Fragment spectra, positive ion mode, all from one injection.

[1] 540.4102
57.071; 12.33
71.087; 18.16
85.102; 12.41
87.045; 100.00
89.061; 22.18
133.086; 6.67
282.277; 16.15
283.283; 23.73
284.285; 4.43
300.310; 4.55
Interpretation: Ion C27H58NO9+, likely [M+NH4]+ of C27H54O9; structure open. Confidence 0.89. Retention time: 16.9 min.
Peak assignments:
- 133.086 C6H13O3+
- 89.061 C4H9O2+
- 87.045 C4H7O2+
- 85.102 C6H13+
- 71.087 C5H11+
- 57.071 C4H9+

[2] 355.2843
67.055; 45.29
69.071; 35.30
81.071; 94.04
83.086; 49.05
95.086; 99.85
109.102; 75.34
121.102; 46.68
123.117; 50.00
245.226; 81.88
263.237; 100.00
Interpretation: Ion C21H39O4+, likely [M+H]+ of C21H38O4; structure open. Confidence 0.96. Retention time: 16.9 min.
Peak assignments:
- 263.237 C18H31O+ loss of C3H8O3
- 245.226 C18H29+ loss of C3H10O4
- 123.117 C9H15+
- 121.102 C9H13+
- 109.102 C8H13+
- 95.086 C7H11+
- 83.086 C6H11+
- 81.071 C6H9+
- 69.071 C5H9+
- 67.055 C5H7+

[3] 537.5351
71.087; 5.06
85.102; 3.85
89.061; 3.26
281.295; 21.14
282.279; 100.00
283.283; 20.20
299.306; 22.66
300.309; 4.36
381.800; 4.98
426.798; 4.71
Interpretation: Tentatively N-[2-(hexadecanoylamino)ethyl]hexadecanamide, CCCCCCCCCCCCCCCC(=O)NCCNC(=O)CCCCCCCCCCCCCCC or a related isomer (C34H68N2O2, [M+H]+). Likely class: Fatty Acyls. Confidence 0.65. Retention time: 16.9 min.
Peak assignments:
- 299.306 C18H39N2O+
- 282.279 C18H36NO+
- 281.295 C18H37N2+
- 71.087 C5H11+
Structure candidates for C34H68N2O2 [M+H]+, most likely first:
- N-[2-(hexadecanoylamino)ethyl]hexadecanamide, CCCCCCCCCCCCCCCC(=O)NCCNC(=O)CCCCCCCCCCCCCCC 65%
- none of these 35%

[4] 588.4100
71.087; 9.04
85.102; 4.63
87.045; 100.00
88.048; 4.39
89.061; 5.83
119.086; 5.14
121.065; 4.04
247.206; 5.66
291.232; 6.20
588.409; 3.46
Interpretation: Tentatively CCCCCCCCCc1ccc(OCCOCCOCCOCCOCCOCCOCCOC(C)=O)cc1 (C31H54O9, [M+NH4]+). Likely class: Phenol ethers. Confidence 0.68. Retention time: 16.9 min.
Peak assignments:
- 588.409 C31H58NO9+ precursor
- 291.232 C19H31O2+
- 247.206 C17H27O+
- 121.065 C8H9O+
- 119.086 C9H11+
- 87.045 C4H7O2+
- 85.102 C6H13+
- 71.087 C5H11+
Structure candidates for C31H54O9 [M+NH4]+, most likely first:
- CCCCCCCCCc1ccc(OCCOCCOCCOCCOCCOCCOCCOC(C)=O)cc1 68%
- none of these 32%

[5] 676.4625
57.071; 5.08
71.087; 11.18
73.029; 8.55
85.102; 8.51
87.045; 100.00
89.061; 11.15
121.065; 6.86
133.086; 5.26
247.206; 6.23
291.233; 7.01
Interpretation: Tentatively CCCCCCCCCc1ccc(OCCOCCOCCOCCOCCOCCOCCOCCOCCOC(C)=O)cc1 or a related isomer (C35H62O11, [M+NH4]+). Likely class: Phenol ethers. Confidence 0.52. Retention time: 16.9 min.
Peak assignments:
- 291.233 C19H31O2+
- 247.206 C17H27O+
- 133.086 C6H13O3+
- 121.065 C8H9O+
- 89.061 C4H9O2+
- 87.045 C4H7O2+
- 85.102 C6H13+
- 73.029 C3H5O2+
- 71.087 C5H11+
- 57.071 C4H9+
Structure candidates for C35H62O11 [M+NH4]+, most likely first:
- CCCCCCCCCc1ccc(OCCOCCOCCOCCOCCOCCOCCOCCOCCOC(C)=O)cc1 37%
- CCCCCCCCCc1ccc(OCCOCCOCCOCCOCCOCCOCCOCCOCCC(=O)OC)cc1 10%
- CCCCCCCCCc1ccc(OCCOCCOCCOCCOCCOCCOCCOCCOCCOCC=O)cc1 4%
- none of these 49%

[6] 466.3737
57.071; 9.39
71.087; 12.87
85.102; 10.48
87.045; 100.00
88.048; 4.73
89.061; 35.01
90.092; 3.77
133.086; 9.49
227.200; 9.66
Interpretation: Best ion formula, uncertain: C24H52NO7+. Confidence 0.64. Retention time: 16.9 min.
Peak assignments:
- 87.045 C4H7O2+
- 85.102 C6H13+
- 71.087 C5H11+
- 57.071 C4H9+
Structure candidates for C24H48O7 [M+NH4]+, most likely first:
- CCCCCCCCCCCCCCOCCOCCOCCOCCOCC(=O)O 25%
- CCCCCCCCCCCCOCCOCCOCCOCCOCCOC(C)=O 5%
- none of these 70%

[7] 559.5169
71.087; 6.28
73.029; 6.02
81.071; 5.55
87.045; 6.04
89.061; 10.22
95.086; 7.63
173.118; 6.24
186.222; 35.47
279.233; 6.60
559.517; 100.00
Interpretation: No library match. No formula scored well. Small ions: 95.086 C7H11+, 89.061 C4H9O2+, 87.045 C4H7O2+, 81.071 C6H9+, 71.087 C5H11+. Retention time: 16.9 min.

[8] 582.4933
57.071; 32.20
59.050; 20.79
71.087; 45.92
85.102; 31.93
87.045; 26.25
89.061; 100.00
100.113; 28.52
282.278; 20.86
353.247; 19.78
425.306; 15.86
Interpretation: Best ion formula, uncertain: C31H68NO8+. Likely class: Organooxygen compounds. Confidence 0.90. Retention time: 16.9 min.
Peak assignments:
- 87.045 C4H7O2+
- 85.102 C6H13+
- 71.087 C5H11+
- 59.050 C3H7O+
- 57.071 C4H9+

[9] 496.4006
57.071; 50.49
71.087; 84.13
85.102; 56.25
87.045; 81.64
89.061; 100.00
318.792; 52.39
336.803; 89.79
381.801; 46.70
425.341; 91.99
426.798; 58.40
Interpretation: [M+NH4]+ of C29H50O5; probably CCCCCOC(=O)CCC(C)C1CCC2C3C(O)CC4CC(O)CCC4(C)C3CC(O)C12C or a near isomer. Confidence 0.71. Retention time: 16.9 min.
Peak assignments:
- 425.341 C29H45O2+ loss of H9NO3
- 87.045 C4H7O2+
- 85.102 C6H13+
- 71.087 C5H11+
- 57.071 C4H9+
Structure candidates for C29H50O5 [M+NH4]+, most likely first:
- CC(C)C(C)OC(=O)CCC(C)C1CCC2C3C(O)CC4CC(O)CCC4(C)C3CC(O)C12C 11%
- CCCCCOC(=O)CCC(C)C1CCC2C3C(O)CC4CC(O)CCC4(C)C3CC(O)C12C 7%
- none of these 82%

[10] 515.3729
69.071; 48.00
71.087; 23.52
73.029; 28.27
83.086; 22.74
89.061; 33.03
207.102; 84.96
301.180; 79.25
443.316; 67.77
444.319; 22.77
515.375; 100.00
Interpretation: Best ion formula, uncertain: C32H51O5+. Confidence 0.79. Retention time: 17.0 min.
Peak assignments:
- 515.375 C32H51O5+ precursor
- 443.316 C28H43O4+ loss of C4H8O
- 301.180 C19H25O3+
- 207.102 C12H15O3+
- 83.086 C6H11+
- 73.029 C3H5O2+
- 71.087 C5H11+
- 69.071 C5H9+

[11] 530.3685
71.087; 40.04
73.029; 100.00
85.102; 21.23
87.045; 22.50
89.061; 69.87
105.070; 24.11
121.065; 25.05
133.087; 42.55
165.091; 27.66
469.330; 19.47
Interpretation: Tentatively CCCCCCCCCc1ccc(OCCOCCOCCOCCOCCOCCC(=O)O)cc1 (C28H48O8, [M+NH4]+). Confidence 0.57. Retention time: 17.0 min.
Peak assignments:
- 165.091 C10H13O2+
- 121.065 C8H9O+
- 105.070 C8H9+
- 87.045 C4H7O2+
- 85.102 C6H13+
- 73.029 C3H5O2+
- 71.087 C5H11+
Structure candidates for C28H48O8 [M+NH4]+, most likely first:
- CCCCCCCCCc1ccc(OCCOCCOCCOCCOCCOCCC(=O)O)cc1 57%
- CCCCCCCCCc1ccc(OCCOCCOCCOCCOCCOCC(=O)OC)cc1 7%
- none of these 36%

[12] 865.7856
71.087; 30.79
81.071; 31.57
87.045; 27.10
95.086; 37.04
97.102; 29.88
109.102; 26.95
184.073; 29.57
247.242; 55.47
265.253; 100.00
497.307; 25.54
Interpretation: Best ion formula, uncertain: C54H105O7+. Retention time: 17.0 min.
Peak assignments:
- 265.253 C18H33O+
- 247.242 C18H31+
- 184.073 C9H12O4+•
- 109.102 C8H13+
- 97.102 C7H13+
- 95.086 C7H11+
- 87.045 C4H7O2+
- 81.071 C6H9+
- 71.087 C5H11+

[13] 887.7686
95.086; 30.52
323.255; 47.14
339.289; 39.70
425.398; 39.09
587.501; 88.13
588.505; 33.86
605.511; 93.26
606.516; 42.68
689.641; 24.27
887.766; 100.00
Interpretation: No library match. No formula scored well. Small ions: 95.086 C7H11+. Retention time: 17.0 min.

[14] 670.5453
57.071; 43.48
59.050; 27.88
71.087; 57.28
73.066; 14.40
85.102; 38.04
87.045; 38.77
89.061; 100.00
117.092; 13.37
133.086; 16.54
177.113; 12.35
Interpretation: Ion C35H76NO10+, likely [M+NH4]+ of C35H72O10; structure open. Likely class: Organooxygen compounds. Confidence 0.95. Retention time: 17.0 min.
Peak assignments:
- 117.092 C6H13O2+
- 87.045 C4H7O2+
- 85.102 C6H13+
- 73.066 C4H9O+
- 71.087 C5H11+
- 59.050 C3H7O+
- 57.071 C4H9+
Structure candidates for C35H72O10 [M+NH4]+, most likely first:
- CCCCCCCCCCCCOCC(C)OCC(C)OCC(C)OCC(C)OCC(C)OCCOCCOCCOCCO 7%
- CCCCCCCCCCCCOCCOCCOCCOCCOCCOCCOCCOCCOCCOCCCCC 7%
- CCCCCCCCCCCCOCCOCCOCCOCCOC(C)COC(C)COC(C)COC(C)COC(C)CO 5%
- CCCCCCCCCCCCOCCOCCOCCOCCOCCOCCOCCOCCOCCOCC(C)CC 5%
- none of these 76%

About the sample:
Organism: Fusarium fujikuroi
MS platform: Q Exactive
Study design: Fusarium fujikuroi was grown in high- or low-nitrogen ICI medium, with or without conditioned medium from Ralstonia solanacearum GMI1000 or its ralsolamycin-deficient ΔrmyA mutant. The study asks how the bacterial lipopeptide ralsolamycin changes fungal secondary metabolite production.
Run details: material: culture extract; medium: low-nitrogen ICI medium (6 mM NH4NO3); treatment: conditioned medium of R. solanacearum ΔrmyA mutant (no ralsolamycin)
Study: Fusarium
Tags: Co-Culture 10% ICI 100% ICI
Repository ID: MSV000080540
